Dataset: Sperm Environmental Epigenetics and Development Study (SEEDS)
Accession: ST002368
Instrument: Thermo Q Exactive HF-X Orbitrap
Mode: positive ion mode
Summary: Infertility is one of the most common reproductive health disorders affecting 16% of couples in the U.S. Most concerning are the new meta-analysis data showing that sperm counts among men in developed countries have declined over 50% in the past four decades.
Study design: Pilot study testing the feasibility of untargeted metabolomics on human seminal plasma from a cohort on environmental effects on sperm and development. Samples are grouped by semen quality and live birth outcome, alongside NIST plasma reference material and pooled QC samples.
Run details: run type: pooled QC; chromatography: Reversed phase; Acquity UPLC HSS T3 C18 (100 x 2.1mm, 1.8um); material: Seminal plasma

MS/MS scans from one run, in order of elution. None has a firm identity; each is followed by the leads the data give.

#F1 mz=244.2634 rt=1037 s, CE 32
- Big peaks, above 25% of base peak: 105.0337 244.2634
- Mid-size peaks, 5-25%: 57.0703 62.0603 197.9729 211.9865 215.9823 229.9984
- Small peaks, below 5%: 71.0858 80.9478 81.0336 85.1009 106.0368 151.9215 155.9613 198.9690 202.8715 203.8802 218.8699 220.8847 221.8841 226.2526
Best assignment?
Likely formula C15H33NO ([M+H]+, ion C15H34NO+). The spectrum may be mixed.

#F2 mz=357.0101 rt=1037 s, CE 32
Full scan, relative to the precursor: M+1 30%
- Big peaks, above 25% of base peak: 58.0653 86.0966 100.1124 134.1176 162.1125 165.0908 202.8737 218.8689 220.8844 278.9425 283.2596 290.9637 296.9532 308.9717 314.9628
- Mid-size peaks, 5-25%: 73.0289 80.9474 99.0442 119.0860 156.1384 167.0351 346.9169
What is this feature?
Likely inorganic or metal-containing ion. Estimated probability 0.80.

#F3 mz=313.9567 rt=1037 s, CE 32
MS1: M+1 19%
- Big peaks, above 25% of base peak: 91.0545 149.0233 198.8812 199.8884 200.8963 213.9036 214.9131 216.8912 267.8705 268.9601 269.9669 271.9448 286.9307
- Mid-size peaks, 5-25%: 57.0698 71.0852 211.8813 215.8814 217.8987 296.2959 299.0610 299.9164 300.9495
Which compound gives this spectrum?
Likely inorganic or metal-containing ion. Estimated probability 0.80.

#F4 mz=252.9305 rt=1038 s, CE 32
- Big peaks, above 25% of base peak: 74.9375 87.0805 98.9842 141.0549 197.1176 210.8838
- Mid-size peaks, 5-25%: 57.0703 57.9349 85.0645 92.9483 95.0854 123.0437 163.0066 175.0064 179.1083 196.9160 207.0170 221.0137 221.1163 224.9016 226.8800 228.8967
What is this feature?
Neutral losses: C3H6 to 210.8838. No confident formula. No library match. The spectrum may be mixed.

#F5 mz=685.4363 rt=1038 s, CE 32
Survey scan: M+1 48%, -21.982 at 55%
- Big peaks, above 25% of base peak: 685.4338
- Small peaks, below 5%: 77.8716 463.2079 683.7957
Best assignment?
Composition C42H63NaO4P+; not identified further. Another ion of the same compound would help confirm this.

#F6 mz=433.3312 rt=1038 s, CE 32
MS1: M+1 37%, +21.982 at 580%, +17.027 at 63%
- Big peaks, above 25% of base peak: 57.0701 [C4H9+] 71.0855 [C5H11+] 85.1011 [C6H13+] 149.0235 [C8H5O3+]
- Mid-size peaks, 5-25%: 80.9477 90.9768 184.0732 [C9H12O4+•]
Annotation?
Likely formula C27H44O4 ([M+H]+, ion C27H45O4+). Likely class: Benzene and substituted derivatives. Estimated probability 0.91.
Candidates for C27H44O4 [M+H]+, with the chance of each: CC(C)CCCCCCCOC(=O)c1ccccc1C(=O)OCCCCCCC(C)C 14% | 2-O-decyl 1-O-nonyl benzene-1,2-dicarboxylate, CCCCCCCCCCOC(=O)c1ccccc1C(=O)OCCCCCCCCC 9% | none of these 77%

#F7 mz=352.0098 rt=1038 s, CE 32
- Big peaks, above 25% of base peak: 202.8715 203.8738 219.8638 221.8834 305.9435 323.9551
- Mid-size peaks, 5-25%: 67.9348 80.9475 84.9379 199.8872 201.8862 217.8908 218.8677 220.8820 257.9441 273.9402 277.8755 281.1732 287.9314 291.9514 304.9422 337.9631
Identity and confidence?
Likely inorganic or metal-containing ion. Estimated probability 0.80. The spectrum may be mixed.

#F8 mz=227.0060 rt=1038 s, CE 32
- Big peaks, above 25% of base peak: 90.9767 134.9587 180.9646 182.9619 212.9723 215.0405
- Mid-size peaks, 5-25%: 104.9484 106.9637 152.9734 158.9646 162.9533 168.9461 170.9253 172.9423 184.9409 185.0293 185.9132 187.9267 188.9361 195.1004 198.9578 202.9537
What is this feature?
Likely inorganic or metal-containing ion. Estimated probability 0.80. The spectrum may be mixed.

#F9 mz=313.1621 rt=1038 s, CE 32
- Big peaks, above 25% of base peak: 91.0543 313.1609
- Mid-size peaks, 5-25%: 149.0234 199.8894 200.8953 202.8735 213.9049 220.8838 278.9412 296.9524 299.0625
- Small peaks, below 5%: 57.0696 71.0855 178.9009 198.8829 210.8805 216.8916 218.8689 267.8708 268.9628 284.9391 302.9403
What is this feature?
By mass alone: 91.0543 C7H7+, 71.0855 C5H11+, 57.0696 C4H9+. Possible markers: 91.0543 (benzyl or tropylium). No confident formula. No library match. The spectrum may be mixed.

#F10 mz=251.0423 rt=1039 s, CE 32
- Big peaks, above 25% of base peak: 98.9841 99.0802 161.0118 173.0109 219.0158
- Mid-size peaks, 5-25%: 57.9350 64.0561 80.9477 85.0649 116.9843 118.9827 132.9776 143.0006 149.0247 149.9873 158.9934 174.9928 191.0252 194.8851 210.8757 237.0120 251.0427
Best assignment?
Neutral losses: CH4O to 219.0158. By mass alone: 99.0802 C6H11O+, 85.0649 C5H9O+. No confident formula. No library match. The spectrum may be mixed.

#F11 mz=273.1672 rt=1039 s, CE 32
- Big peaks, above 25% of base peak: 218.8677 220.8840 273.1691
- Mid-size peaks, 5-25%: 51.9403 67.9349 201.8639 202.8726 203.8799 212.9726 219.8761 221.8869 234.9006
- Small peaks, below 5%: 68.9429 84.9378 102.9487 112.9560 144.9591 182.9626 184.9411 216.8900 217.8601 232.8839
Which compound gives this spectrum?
Likely inorganic or metal-containing ion. Estimated probability 0.80. The spectrum may be mixed.

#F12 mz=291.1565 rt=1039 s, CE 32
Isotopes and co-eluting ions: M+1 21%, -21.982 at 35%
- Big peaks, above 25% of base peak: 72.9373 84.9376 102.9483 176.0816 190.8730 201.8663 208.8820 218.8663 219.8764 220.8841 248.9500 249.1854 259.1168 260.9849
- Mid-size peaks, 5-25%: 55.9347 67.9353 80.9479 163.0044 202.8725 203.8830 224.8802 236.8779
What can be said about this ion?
Likely inorganic or metal-containing ion. Estimated probability 0.80.

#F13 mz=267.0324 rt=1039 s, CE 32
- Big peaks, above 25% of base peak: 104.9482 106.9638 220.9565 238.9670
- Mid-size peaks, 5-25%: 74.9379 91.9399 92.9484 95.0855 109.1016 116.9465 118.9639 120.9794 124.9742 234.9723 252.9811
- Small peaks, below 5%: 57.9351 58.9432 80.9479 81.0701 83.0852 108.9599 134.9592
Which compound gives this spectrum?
Likely inorganic or metal-containing ion. Estimated probability 0.80. The spectrum may be mixed.

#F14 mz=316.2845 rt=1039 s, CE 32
- Big peaks, above 25% of base peak: 57.0701 [C4H9+] 88.0757 [C4H10NO+] 106.0864 [C4H12NO2+]
- Mid-size peaks, 5-25%: 70.0652 [C4H8N+] 71.0856 [C5H11+] 79.0739 85.1013 [C6H13+] 102.0914 [C5H12NO+] 134.0804 [C5H12NO3+] 288.8801 298.3116
- Small peaks, below 5%: 256.2643 [C16H34NO+ (C2H4O2 lost)]
What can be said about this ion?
Likely formula C18H37NO3 ([M+H]+, ion C18H38NO3+). Estimated probability 0.70. The spectrum may be mixed.
Candidates for C18H37NO3 [M+H]+, with the chance of each: N,N-bis(2-hydroxyethyl)tetradecanamide, CCCCCCCCCCCCCC(=O)N(CCO)CCO 25% | none of these 75%

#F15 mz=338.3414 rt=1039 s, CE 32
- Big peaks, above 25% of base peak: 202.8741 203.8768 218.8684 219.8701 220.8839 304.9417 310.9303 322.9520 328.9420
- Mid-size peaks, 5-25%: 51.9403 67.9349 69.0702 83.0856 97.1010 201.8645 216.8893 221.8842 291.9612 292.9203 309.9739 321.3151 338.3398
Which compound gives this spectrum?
Tentative composition C22H44NO+. Much of the strong signal is not assigned to this ion. The spectrum may be mixed.

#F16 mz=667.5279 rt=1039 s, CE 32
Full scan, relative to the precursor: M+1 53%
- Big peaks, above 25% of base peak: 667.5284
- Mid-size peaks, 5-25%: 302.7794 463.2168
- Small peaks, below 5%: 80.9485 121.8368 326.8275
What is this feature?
Likely inorganic or metal-containing ion. Estimated probability 0.65.

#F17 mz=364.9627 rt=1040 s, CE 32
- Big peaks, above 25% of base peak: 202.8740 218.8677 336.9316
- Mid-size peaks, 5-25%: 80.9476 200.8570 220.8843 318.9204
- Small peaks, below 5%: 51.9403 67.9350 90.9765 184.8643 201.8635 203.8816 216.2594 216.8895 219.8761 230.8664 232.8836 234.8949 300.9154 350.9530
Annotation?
Likely inorganic or metal-containing ion. Estimated probability 0.80.

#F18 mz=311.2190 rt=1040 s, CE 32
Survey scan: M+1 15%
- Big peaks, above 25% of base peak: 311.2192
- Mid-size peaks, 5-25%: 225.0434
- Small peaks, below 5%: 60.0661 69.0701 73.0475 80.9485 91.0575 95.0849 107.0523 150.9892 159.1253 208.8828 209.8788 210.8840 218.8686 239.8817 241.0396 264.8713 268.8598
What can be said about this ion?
Probably not a sample metabolite as such: magnesium adduct ion, MgC18H32ONa+. Estimated probability 0.97.

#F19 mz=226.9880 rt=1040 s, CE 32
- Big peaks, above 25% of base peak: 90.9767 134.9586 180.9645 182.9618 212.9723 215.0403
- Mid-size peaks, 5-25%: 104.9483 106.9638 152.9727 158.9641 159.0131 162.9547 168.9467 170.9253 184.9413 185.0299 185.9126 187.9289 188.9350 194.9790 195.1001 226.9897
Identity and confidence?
Likely inorganic or metal-containing ion. Estimated probability 0.80. The spectrum may be mixed.

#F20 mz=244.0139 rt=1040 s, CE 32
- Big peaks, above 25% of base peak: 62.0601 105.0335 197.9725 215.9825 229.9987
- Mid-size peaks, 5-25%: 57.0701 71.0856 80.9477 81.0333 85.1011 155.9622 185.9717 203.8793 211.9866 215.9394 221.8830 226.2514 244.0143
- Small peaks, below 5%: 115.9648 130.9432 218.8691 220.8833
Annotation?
Neutral losses: C2H4 to 215.9825, C2H6O to 197.9725. By mass alone: 62.0601 C2H8NO+. No confident formula. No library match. The spectrum may be mixed.

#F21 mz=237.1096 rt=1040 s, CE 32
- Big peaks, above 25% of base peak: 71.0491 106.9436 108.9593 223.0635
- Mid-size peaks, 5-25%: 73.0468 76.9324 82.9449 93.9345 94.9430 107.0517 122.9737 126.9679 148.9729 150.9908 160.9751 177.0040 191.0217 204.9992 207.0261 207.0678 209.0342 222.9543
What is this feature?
Likely siloxane background ion. A better scan would help confirm this. Estimated probability 0.93. The spectrum may be mixed.

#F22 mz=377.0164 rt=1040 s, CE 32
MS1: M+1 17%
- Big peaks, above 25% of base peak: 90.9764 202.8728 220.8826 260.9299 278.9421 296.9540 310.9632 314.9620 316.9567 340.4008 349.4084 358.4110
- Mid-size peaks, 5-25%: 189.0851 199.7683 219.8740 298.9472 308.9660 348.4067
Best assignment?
Likely inorganic or metal-containing ion. A better scan would help confirm this. Estimated probability 0.78.
